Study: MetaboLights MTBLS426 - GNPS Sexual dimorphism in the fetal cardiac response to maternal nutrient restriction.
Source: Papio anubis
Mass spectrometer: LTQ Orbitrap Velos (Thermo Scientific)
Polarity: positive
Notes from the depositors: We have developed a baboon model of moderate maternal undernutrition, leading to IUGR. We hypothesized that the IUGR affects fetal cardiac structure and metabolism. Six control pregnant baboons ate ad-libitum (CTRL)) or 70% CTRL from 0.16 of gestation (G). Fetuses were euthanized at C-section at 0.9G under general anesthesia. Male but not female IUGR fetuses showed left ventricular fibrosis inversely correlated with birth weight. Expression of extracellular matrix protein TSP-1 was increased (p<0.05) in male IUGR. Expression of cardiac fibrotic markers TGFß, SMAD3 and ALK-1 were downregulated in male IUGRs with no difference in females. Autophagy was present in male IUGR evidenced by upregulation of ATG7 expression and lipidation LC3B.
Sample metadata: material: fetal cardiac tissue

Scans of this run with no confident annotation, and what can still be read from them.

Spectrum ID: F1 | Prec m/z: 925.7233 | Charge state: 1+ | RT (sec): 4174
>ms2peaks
	m/z 91.0540 | int 26 | ann C7H7+
	m/z 93.0696 | int 28 | ann C7H9+
	m/z 95.0853 | int 62 | ann C7H11+
	m/z 97.1011 | int 13 | ann C7H13+
	m/z 105.0697 | int 19 | ann C8H9+
	m/z 107.0855 | int 18 | ann C8H11+
	m/z 109.1009 | int 35 | ann C8H13+
	m/z 117.0697 | int 15 | ann C9H9+
	m/z 119.0853 | int 25 | ann C9H11+
	m/z 121.1012 | int 24 | ann C9H13+
	m/z 123.1166 | int 21 | ann C9H15+
	m/z 131.0853 | int 16 | ann C10H11+
	m/z 133.1011 | int 24 | ann C10H13+
	m/z 135.1169 | int 17 | ann C10H15+
	m/z 137.1325 | int 10 | ann C10H17+
	m/z 145.1010 | int 11 | ann C11H13+
	m/z 147.1171 | int 10 | ann C11H15+
	m/z 161.1325 | int 16 | ann C12H17+
	m/z 313.2739 | int 10 | ann C19H37O3+
	m/z 351.2301 | int 14
	m/z 575.5036 | int 45 | ann C37H67O4+
	m/z 597.4857 | int 16
	m/z 621.4875 | int 10
	m/z 623.5049 | int 14 | ann C41H67O4+
	m/z 645.4855 | int 34
	m/z 647.5026 | int 25
	m/z 669.4850 | int 43 | ann C43H66NaO4+
	m/z 925.7222 | int 100 | ann C59H98NaO6+ precursor
Interpretation: Tentative composition C59H98NaO6+.

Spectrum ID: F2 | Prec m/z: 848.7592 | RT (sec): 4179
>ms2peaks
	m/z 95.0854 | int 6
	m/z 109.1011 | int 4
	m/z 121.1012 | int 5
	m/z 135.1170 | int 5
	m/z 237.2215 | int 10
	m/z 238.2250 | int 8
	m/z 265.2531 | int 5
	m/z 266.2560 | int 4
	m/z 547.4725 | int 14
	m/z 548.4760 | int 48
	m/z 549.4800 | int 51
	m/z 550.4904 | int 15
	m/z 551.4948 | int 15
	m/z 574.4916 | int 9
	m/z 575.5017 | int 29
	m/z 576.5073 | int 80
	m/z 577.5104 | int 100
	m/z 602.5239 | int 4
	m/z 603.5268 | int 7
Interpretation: Tentative composition C53H100NO6+. What was isolated is the M+2 isotope of that ion.

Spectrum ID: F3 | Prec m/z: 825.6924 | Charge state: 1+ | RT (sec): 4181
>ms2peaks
	m/z 523.5961 | int 6
	m/z 543.5750 | int 29
	m/z 545.5574 | int 36
	m/z 547.5982 | int 11
	m/z 549.6132 | int 12
	m/z 569.5961 | int 100
	m/z 571.5816 | int 86 | ann C40H75O+
	m/z 575.6347 | int 8
	m/z 597.6086 | int 71
	m/z 599.6235 | int 12
Interpretation: Ion C51H94NaO6+, likely [M+Na]+ of C51H94O6; structure open. This scan alone may not settle the call. Confidence 0.91.

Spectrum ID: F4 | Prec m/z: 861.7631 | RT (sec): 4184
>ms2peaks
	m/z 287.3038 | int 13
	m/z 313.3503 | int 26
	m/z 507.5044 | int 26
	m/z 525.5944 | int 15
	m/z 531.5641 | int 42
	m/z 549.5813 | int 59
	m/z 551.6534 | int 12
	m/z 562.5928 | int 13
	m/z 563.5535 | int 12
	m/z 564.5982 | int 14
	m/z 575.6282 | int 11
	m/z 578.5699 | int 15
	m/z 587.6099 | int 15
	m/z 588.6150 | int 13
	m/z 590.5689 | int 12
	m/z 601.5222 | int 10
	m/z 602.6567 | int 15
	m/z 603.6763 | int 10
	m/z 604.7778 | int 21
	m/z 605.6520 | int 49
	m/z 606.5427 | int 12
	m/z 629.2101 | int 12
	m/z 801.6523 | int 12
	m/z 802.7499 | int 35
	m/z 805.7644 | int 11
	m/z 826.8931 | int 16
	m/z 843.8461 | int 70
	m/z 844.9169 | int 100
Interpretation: Tentative composition C53H101N2O6+. This ion alone may not settle the call.

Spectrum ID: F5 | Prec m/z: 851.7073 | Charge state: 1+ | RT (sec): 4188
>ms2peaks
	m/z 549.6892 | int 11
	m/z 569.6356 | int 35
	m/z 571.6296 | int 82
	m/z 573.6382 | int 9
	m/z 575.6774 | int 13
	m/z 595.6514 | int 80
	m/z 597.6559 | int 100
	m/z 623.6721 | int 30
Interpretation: The ion is C53H96NaO6+. This scan alone may not settle the call.

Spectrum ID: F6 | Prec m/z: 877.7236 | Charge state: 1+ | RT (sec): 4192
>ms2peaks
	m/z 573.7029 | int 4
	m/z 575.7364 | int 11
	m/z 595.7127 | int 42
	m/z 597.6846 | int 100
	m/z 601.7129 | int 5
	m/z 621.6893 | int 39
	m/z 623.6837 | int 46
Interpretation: The ion is C55H98NaO6+. This scan alone may not settle the call.

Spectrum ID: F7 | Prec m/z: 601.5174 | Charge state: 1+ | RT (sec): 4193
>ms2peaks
	m/z 91.0539 | int 5 | ann C7H7+
	m/z 93.0696 | int 16 | ann C7H9+
	m/z 95.0853 | int 58 | ann C7H11+
	m/z 97.1009 | int 18 | ann C7H13+
	m/z 105.0697 | int 4 | ann C8H9+
	m/z 107.0854 | int 15 | ann C8H11+
	m/z 109.1010 | int 42 | ann C8H13+
	m/z 111.1167 | int 9 | ann C8H15+
	m/z 119.0855 | int 6 | ann C9H11+
	m/z 121.1011 | int 31 | ann C9H13+
	m/z 123.1168 | int 23 | ann C9H15+
	m/z 133.1012 | int 10 | ann C10H13+
	m/z 135.1168 | int 29 | ann C10H15+
	m/z 137.1325 | int 12 | ann C10H17+
	m/z 147.1169 | int 9 | ann C11H15+
	m/z 149.1325 | int 18 | ann C11H17+
	m/z 151.1482 | int 7 | ann C11H19+
	m/z 153.1275 | int 5 | ann C10H17O+
	m/z 161.1324 | int 9 | ann C12H17+
	m/z 163.1482 | int 12 | ann C12H19+
	m/z 165.1637 | int 5 | ann C12H21+
	m/z 175.1480 | int 9 | ann C13H19+
	m/z 245.2265 | int 8 | ann C18H29+
	m/z 247.2421 | int 9 | ann C18H31+
	m/z 263.2368 | int 21 | ann C18H31O+
	m/z 265.2527 | int 16 | ann C18H33O+
	m/z 545.4929 | int 7 | ann C36H65O3+ (loss of C3H4O)
	m/z 601.5183 | int 100 | ann C39H69O4+ precursor
Interpretation: Tentative composition C39H69O4+. Confidence 0.85.

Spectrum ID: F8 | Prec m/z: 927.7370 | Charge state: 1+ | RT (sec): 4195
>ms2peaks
	m/z 91.0539 | int 12 | ann C7H7+
	m/z 93.0694 | int 13 | ann C7H9+
	m/z 95.0851 | int 34 | ann C7H11+
	m/z 97.1009 | int 10 | ann C7H13+
	m/z 105.0694 | int 9 | ann C8H9+
	m/z 107.0854 | int 12 | ann C8H11+
	m/z 109.1010 | int 27 | ann C8H13+
	m/z 119.0856 | int 12 | ann C9H11+
	m/z 121.1010 | int 17 | ann C9H13+
	m/z 123.1167 | int 12 | ann C9H15+
	m/z 131.0850 | int 7 | ann C10H11+
	m/z 133.1013 | int 14 | ann C10H13+
	m/z 135.1165 | int 13 | ann C10H15+
	m/z 145.1010 | int 6 | ann C11H13+
	m/z 149.1325 | int 9 | ann C11H17+
	m/z 175.1477 | int 6 | ann C13H19+
	m/z 184.0732 | int 8 | ann C9H12O4+•
	m/z 337.2729 | int 9 | ann C21H37O3+
	m/z 339.2889 | int 13 | ann C21H39O3+
	m/z 575.5035 | int 11
	m/z 601.5190 | int 26
	m/z 623.5018 | int 33
	m/z 625.5190 | int 11
	m/z 645.4858 | int 23
	m/z 647.5001 | int 23
	m/z 649.5161 | int 6
	m/z 671.5025 | int 10 | ann C43H68NaO4+
	m/z 927.7394 | int 100 | ann C59H100NaO6+ precursor
Interpretation: Ion C59H100NaO6+, likely [M+Na]+ of C59H100O6; structure open. Confidence 0.88.

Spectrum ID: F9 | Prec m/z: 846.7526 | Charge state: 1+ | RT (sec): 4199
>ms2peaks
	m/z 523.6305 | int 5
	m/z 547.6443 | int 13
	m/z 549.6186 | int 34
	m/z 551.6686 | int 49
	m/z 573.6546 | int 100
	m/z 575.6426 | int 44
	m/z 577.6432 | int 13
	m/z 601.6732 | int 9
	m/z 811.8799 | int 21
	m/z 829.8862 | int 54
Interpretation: The ion is C53H100NO6+. This scan alone may not settle the call.

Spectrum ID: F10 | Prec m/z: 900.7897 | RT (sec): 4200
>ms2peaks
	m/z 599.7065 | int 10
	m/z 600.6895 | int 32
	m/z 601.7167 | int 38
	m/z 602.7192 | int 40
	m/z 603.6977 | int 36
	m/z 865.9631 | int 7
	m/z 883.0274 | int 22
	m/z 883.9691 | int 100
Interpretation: Tentative composition C57H104NO6+. What was isolated is the M+2 isotope of that ion.

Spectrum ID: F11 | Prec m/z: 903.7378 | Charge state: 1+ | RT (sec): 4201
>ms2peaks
	m/z 93.0696 | int 10 | ann C7H9+
	m/z 95.0853 | int 32 | ann C7H11+
	m/z 97.1010 | int 9 | ann C7H13+
	m/z 107.0854 | int 8 | ann C8H11+
	m/z 109.1010 | int 22 | ann C8H13+
	m/z 111.1167 | int 5 | ann C8H15+
	m/z 119.0854 | int 4 | ann C9H11+
	m/z 121.1011 | int 16 | ann C9H13+
	m/z 123.1168 | int 14 | ann C9H15+
	m/z 133.1013 | int 7 | ann C10H13+
	m/z 135.1169 | int 14 | ann C10H15+
	m/z 137.1325 | int 7 | ann C10H17+
	m/z 147.1169 | int 6 | ann C11H15+
	m/z 149.1325 | int 9 | ann C11H17+
	m/z 161.1323 | int 5 | ann C12H17+
	m/z 163.1482 | int 6 | ann C12H19+
	m/z 175.1481 | int 5 | ann C13H19+
	m/z 263.2370 | int 15 | ann C18H31O+
	m/z 265.2527 | int 11 | ann C18H33O+
	m/z 599.5032 | int 33
	m/z 600.5054 | int 8
	m/z 601.5192 | int 61
	m/z 602.5230 | int 14
	m/z 621.4856 | int 25
	m/z 622.4880 | int 6
	m/z 623.5010 | int 39
	m/z 624.5037 | int 10
	m/z 903.7410 | int 100 | ann C57H100NaO6+ precursor
Interpretation: Ion C57H100NaO6+, likely [M+Na]+ of C57H100O6; structure open. Likely class: Glycerolipids. Confidence 0.92.

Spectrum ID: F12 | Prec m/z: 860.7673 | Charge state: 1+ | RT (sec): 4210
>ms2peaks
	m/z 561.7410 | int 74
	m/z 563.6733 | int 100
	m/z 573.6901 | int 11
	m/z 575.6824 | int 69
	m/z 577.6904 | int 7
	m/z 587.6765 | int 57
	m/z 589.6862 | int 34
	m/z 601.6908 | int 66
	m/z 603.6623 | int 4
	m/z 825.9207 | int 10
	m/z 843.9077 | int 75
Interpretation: Tentative composition C54H102NO6+. This scan alone may not settle the call.

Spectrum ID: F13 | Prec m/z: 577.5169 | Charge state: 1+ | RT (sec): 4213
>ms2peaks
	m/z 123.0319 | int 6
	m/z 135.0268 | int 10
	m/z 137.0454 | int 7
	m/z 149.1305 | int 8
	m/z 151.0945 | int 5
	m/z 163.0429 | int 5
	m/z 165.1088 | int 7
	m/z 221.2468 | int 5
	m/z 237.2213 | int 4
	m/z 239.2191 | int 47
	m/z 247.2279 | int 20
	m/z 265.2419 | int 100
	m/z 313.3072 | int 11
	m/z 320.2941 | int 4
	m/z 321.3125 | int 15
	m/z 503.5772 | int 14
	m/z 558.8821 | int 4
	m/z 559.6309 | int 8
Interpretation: The ion is C37H69O4+. This scan alone may not settle the call. Some main peaks are unassigned, so the spectrum may be mixed.

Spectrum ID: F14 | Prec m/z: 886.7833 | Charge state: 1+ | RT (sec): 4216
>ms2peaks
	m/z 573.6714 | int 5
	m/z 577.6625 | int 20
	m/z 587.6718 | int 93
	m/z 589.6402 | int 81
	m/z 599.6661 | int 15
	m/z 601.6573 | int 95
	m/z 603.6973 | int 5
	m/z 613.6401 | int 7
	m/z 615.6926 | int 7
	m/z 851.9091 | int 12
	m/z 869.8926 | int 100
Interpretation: Tentative composition C56H104NO6+.

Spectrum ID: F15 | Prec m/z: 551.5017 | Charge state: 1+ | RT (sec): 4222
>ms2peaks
	m/z 93.0695 | int 5 | ann C7H9+
	m/z 95.0852 | int 100 | ann C7H11+
	m/z 96.0885 | int 9
	m/z 97.1009 | int 27 | ann C7H13+
	m/z 109.1010 | int 63 | ann C8H13+
	m/z 110.1043 | int 6
	m/z 111.1166 | int 9 | ann C8H15+
	m/z 121.1011 | int 11 | ann C9H13+
	m/z 122.1044 | int 5
	m/z 123.1167 | int 31 | ann C9H15+
	m/z 135.1168 | int 9 | ann C10H15+
	m/z 137.1324 | int 13 | ann C10H17+
	m/z 151.1479 | int 5 | ann C11H19+
	m/z 239.2368 | int 10 | ann C16H31O+
	m/z 551.5010 | int 16 | ann C35H67O4+ precursor
Interpretation: The ion is C35H67O4+. This scan alone may not settle the call. Confidence 0.94.

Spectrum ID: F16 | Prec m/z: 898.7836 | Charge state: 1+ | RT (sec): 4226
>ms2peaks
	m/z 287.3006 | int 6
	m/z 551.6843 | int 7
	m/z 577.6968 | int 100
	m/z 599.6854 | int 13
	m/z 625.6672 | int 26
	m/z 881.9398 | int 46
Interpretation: Tentative composition C57H104NO6+.

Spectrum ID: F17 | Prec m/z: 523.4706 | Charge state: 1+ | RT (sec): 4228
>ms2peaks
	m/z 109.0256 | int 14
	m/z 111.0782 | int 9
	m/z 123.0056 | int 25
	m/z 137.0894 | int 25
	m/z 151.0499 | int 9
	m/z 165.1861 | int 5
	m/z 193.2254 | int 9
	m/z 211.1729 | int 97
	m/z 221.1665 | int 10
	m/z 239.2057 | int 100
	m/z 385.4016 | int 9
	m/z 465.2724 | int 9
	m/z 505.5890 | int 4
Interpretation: The ion is C33H63O4+. This scan alone may not settle the call. Some main peaks are unassigned, so the spectrum may be mixed.

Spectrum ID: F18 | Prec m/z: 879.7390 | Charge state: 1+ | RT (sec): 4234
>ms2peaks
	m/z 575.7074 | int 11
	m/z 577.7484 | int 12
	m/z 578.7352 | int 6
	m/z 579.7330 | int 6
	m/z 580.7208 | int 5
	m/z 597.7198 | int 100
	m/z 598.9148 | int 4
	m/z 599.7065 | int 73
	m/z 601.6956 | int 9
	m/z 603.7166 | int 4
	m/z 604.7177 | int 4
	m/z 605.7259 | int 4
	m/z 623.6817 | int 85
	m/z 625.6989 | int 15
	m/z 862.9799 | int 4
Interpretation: The ion is C55H100NaO6+. This scan alone may not settle the call.

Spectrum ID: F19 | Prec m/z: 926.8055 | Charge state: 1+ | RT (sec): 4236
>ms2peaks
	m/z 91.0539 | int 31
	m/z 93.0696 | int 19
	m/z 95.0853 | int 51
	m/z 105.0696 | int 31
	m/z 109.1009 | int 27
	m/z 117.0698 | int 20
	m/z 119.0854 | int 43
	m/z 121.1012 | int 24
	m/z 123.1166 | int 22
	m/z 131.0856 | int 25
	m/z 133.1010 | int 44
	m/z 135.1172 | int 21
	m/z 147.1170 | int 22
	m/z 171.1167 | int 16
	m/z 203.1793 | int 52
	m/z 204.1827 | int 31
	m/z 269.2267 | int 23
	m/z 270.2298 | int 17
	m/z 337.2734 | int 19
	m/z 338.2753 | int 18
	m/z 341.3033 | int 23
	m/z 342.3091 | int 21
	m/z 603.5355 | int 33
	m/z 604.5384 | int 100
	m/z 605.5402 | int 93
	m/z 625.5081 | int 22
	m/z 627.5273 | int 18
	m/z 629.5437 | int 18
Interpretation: Tentative composition C59H106NO6+. What was isolated is the M+2 isotope of that ion. Confidence 0.72.
